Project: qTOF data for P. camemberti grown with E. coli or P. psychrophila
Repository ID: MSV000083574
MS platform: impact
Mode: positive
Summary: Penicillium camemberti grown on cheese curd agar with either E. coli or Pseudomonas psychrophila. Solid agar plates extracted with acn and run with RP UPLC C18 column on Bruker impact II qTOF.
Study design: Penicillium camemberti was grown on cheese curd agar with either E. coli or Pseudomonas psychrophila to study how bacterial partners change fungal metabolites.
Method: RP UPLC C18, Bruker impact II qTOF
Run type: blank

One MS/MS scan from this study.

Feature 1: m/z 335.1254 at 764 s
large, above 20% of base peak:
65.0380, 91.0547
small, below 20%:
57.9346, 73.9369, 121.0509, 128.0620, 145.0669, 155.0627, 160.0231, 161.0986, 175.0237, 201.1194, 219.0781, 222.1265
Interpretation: Tentatively Benzyl butyl phthalate, CCCCOC(=O)c1ccccc1C(=O)OCc1ccccc1 or a related isomer (C19H20O4, [M+Na]+). Estimated probability 0.56.
Annotated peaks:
- 219.0781: C14H12NaO+ loss of C5H8O3
- 128.0620: C10H8+•
- 91.0547: C7H7+
- 65.0380: C5H5+
